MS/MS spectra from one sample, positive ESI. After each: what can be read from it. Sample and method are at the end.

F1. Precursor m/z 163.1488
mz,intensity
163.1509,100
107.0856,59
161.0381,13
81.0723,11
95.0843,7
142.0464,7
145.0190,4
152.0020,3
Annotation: Mass differences fit C4H8 to 107.0856. Candidate ion formulas, none certain: C12H19+ (score 0.62, explains 44%). Under C12H19+: peaks explained: 107.0856 C8H11+, 95.0843 C7H11+. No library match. tR 7.5 min.

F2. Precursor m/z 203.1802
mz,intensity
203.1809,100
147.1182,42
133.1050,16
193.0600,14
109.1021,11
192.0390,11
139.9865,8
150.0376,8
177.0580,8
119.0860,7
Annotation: Ion formula C15H23+; adduct and structure open. tR 7.5 min.

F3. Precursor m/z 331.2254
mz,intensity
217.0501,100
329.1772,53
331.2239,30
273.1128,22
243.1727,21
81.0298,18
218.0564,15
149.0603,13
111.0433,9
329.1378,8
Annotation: Ion formula probably C19H32NaO3+. This scan alone may not settle the call. Much of the strong signal is not assigned to this ion. tR 7.5 min.

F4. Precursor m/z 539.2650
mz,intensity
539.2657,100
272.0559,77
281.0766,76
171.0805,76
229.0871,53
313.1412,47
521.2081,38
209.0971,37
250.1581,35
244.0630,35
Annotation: Ion formula probably C31H39O8+. This scan alone may not settle the call. tR 7.5 min.

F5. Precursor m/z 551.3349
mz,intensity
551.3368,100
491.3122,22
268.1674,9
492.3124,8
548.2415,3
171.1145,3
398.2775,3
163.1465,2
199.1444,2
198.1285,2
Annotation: Ion formula probably C32H48NaO6+. tR 7.6 min.
Peaks: 491.3122 C30H44NaO4+; 551.3368 C32H48NaO6+ precursor

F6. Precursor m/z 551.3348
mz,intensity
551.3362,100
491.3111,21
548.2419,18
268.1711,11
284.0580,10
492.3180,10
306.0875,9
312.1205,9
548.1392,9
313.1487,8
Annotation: Ion formula C32H48NaO6+; adduct and structure open. This scan alone may not settle the call. tR 7.6 min.

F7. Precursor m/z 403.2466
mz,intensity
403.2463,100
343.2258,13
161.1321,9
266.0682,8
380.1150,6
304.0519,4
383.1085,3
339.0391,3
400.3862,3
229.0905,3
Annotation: Ion formula probably C22H36NaO5+. This scan alone may not settle the call. tR 7.6 min.

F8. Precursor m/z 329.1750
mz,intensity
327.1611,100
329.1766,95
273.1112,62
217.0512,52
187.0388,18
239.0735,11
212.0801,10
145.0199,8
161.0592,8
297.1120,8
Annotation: Ion C20H25O4+, likely [M+H]+ of C20H24O4; structure open. tR 7.6 min.
Peaks: 161.0592 C10H9O2+; 187.0388 C11H7O3+; 217.0512 C12H9O4+; 273.1112 C16H17O4+; 329.1766 C20H25O4+ precursor

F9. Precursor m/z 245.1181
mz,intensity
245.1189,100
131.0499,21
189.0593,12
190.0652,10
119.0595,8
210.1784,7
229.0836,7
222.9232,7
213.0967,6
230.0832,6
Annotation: Tentatively Osthole, COc1ccc2ccc(=O)oc2c1CC=C(C)C or a related isomer (C15H16O3, [M+H]+). tR 7.6 min.

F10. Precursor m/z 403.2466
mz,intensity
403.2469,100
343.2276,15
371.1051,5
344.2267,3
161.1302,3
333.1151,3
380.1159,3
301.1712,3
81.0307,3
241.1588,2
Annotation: Ion formula probably C22H36NaO5+. This scan alone may not settle the call. tR 7.7 min.

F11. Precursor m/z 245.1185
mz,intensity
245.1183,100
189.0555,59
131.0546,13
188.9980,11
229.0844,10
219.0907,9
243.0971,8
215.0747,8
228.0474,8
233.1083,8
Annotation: Tentatively Osthole, COc1ccc2ccc(=O)oc2c1CC=C(C)C or a related isomer (C15H16O3, [M+H]+). tR 7.7 min.

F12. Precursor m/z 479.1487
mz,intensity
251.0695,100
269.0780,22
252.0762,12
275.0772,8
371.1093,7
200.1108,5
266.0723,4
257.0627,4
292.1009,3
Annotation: Ion formula C28H24NaO6+; adduct and structure open. This scan alone may not settle the call. tR 7.7 min.
Peaks: 269.0780 C14H14NaO4+; 371.1093 C27H15O2+

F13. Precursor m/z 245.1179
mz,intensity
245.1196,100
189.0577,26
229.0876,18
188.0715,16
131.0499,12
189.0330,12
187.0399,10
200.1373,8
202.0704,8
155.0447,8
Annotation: Ion formula probably C15H17O3+. tR 7.7 min.

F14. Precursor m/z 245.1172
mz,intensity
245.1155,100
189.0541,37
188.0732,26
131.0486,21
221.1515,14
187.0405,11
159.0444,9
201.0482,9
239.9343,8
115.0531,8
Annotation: Tentatively Osthole, COc1ccc2ccc(=O)oc2c1CC=C(C)C or a related isomer (C15H16O3, [M+H]+). tR 7.7 min.

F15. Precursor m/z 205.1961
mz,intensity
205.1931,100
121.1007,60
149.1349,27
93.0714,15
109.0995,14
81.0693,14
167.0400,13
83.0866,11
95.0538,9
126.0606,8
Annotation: Mass differences fit C4H8 to 149.1349. Low-mass fragments fit 93.0714 C7H9+, 83.0866 C6H11+. Formula: undetermined. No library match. tR 7.7 min.

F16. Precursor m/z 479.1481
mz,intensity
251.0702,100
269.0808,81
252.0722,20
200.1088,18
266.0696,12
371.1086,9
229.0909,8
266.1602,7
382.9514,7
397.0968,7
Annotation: Ion formula C28H24NaO6+; adduct and structure open. This scan alone may not settle the call. tR 7.7 min.

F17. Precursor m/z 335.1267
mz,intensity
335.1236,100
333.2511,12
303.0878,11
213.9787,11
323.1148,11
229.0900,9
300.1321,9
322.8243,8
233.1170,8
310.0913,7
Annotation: Ion formula C19H20NaO4+; adduct and structure open. Another ion of the same compound would help confirm this. tR 7.8 min.

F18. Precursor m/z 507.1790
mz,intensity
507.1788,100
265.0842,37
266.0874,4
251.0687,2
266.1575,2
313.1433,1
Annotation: Ion formula probably C30H28NaO6+. tR 7.8 min.

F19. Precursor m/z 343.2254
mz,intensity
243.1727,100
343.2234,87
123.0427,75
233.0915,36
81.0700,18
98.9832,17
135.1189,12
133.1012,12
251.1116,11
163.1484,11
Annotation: Low-mass fragments fit 81.0700 C6H9+. Formula: undetermined. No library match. tR 7.8 min.

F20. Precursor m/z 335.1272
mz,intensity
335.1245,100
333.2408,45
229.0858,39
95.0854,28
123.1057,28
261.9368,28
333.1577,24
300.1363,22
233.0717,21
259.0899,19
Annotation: Ion formula C19H20NaO4+; adduct and structure open. Another ion of the same compound would help confirm this. Much of the strong signal is not assigned to this ion. tR 7.8 min.

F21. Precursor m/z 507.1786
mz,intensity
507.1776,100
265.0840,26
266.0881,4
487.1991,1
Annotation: Ion formula probably C30H28NaO6+. This scan alone may not settle the call. tR 7.8 min.
Peaks: 265.0840 C15H14NaO3+; 507.1776 C30H28NaO6+ precursor

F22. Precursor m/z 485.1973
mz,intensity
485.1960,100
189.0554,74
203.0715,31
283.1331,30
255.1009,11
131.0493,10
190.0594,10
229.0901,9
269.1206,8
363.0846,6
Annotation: Ion C30H29O6+, likely [M+H]+ of C30H28O6; structure open. Likely class: Coumarins and derivatives. tR 7.8 min.
Peaks: 131.0493 C9H7O+; 189.0554 C11H9O3+; 203.0715 C12H11O3+; 255.1009 C16H15O3+; 283.1331 C18H19O3+; 363.0846 C21H15O6+; 485.1960 C30H29O6+ precursor

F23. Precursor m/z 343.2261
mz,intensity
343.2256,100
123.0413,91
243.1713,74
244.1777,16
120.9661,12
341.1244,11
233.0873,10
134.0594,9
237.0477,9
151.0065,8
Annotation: Formula: undetermined. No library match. tR 7.8 min.

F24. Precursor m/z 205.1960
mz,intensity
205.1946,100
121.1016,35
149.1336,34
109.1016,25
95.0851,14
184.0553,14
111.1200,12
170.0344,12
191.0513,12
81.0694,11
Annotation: Ion formula C15H25+; adduct and structure open. tR 7.8 min.

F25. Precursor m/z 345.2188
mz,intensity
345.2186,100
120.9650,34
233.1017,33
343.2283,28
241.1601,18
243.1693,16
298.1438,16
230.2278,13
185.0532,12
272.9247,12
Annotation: Ion formula probably C16H35NaO4P+. This scan alone may not settle the call. Much of the strong signal is not assigned to this ion. tR 7.9 min.

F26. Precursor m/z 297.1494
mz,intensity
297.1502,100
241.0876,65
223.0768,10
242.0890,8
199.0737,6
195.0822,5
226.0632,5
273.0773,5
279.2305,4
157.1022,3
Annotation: Ion C19H21O3+, likely [M+H]+ of C19H20O3; structure open. This scan alone may not settle the call. tR 7.9 min.
Peaks: 157.1022 C12H13+; 195.0822 C14H11O+; 223.0768 C15H11O2+; 241.0876 C15H13O3+; 297.1502 C19H21O3+ precursor

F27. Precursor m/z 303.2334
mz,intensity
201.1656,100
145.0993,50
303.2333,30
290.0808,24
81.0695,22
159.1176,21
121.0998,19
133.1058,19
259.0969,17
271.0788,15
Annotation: Ion formula probably C20H31O2+. tR 7.9 min.

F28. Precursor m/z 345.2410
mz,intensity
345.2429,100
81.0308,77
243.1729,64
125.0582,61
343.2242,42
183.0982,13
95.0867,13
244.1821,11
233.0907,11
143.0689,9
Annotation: Ion C20H34NaO3+, likely [M+Na]+ of C20H34O3; structure open. This scan alone may not settle the call. tR 7.9 min.
Peaks: 81.0308 C3H6NaO+; 95.0867 C7H11+; 125.0582 C5H10NaO2+; 143.0689 C5H12NaO3+; 183.0982 C8H16NaO3+; 345.2429 C20H34NaO3+ precursor
Ranked candidates for C20H34O3 [M+Na]+: CC(C)CC(=O)OC1CC2(C)OC(C)(C)C1CC1C(C)CCC12 (9%); CC1=CCC2(C)CCC(O)(C(C)C)C2C(OC(=O)CC(C)C)C1 (4%); CCC(C)C(=O)OC(C)(C)C12CC3CC(C1)C(C(C)(C)O)(C3)C2 (3%); other (84%)

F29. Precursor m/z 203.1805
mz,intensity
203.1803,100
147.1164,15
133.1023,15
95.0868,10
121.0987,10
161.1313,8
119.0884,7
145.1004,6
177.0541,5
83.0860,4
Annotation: Ion formula C15H23+; adduct and structure open. tR 7.9 min.

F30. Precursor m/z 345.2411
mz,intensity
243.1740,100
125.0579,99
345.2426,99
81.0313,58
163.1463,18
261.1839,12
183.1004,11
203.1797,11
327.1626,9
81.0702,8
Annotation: Ion C20H34NaO3+, likely [M+Na]+ of C20H34O3; structure open. tR 7.9 min.
Peaks: 81.0313 C3H6NaO+; 81.0702 C6H9+; 125.0579 C5H10NaO2+; 203.1797 C15H23+; 345.2426 C20H34NaO3+ precursor
Ranked candidates for C20H34O3 [M+Na]+: CC(C)CC(=O)OC1CC2(C)OC(C)(C)C1CC1C(C)CCC12 (11%); CC1=CCC2(C)CCC(O)(C(C)C)C2C(OC(=O)CC(C)C)C1 (5%); CCC(C)C(=O)OC(C)(C)C12CC3CC(C1)C(C(C)(C)O)(C3)C2 (4%); other (80%)

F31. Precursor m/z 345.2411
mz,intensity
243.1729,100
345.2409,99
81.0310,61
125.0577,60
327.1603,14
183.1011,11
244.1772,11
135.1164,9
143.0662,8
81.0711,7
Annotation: Ion C20H34NaO3+, likely [M+Na]+ of C20H34O3; structure open. tR 8.0 min.
Peaks: 81.0310 C3H6NaO+; 81.0711 C6H9+; 125.0577 C5H10NaO2+; 135.1164 C10H15+; 345.2409 C20H34NaO3+ precursor
Ranked candidates for C20H34O3 [M+Na]+: CC(C)CC(=O)OC1CC2(C)OC(C)(C)C1CC1C(C)CCC12 (11%); CC1=CCC2(C)CCC(O)(C(C)C)C2C(OC(=O)CC(C)C)C1 (5%); CCC(C)C(=O)OC(C)(C)C12CC3CC(C1)C(C(C)(C)O)(C3)C2 (4%); other (80%)

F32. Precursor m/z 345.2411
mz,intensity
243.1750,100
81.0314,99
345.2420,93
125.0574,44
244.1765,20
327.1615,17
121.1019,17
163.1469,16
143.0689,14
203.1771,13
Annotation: Ion C20H34NaO3+, likely [M+Na]+ of C20H34O3; structure open. tR 8.1 min.
Peaks: 81.0314 C3H6NaO+; 121.1019 C9H13+; 125.0574 C5H10NaO2+; 143.0689 C5H12NaO3+; 243.1750 C17H23O+; 345.2420 C20H34NaO3+ precursor
Ranked candidates for C20H34O3 [M+Na]+: CC(C)CC(=O)OC1CC2(C)OC(C)(C)C1CC1C(C)CCC12 (11%); CC1=CCC2(C)CCC(O)(C(C)C)C2C(OC(=O)CC(C)C)C1 (5%); CCC(C)C(=O)OC(C)(C)C12CC3CC(C1)C(C(C)(C)O)(C3)C2 (4%); other (80%)

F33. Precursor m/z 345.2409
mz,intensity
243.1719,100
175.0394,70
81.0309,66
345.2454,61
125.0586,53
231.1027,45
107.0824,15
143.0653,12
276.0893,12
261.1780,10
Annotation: Formula: undetermined. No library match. tR 8.1 min.

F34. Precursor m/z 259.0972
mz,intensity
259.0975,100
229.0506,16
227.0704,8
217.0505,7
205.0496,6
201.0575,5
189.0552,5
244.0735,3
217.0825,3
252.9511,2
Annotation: Ion C15H15O4+, likely [M+H]+ of C15H14O4; structure open. tR 8.2 min.
Peaks: 189.0552 C11H9O3+; 205.0496 C11H9O4+; 217.0505 C12H9O4+; 227.0704 C14H11O3+; 229.0506 C13H9O4+; 259.0975 C15H15O4+ precursor
Ranked candidates for C15H14O4 [M+H]+: Xanthoxyletin, COc1c2c(cc3oc(=O)ccc13)OC(C)(C)C=C2 (24%); 5-Methoxyseselin, COc1cc2c(c3oc(=O)ccc13)C=CC(C)(C)O2 (7%); other (69%)

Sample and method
Species: Citrus sinensis
MS platform: maXis 4G
Preparation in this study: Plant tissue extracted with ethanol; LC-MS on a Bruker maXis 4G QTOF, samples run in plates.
Strain: Hamlin
Hlb disease rating: 3
Material: Roots
Genotype: rootstock: Swingle
Dataset: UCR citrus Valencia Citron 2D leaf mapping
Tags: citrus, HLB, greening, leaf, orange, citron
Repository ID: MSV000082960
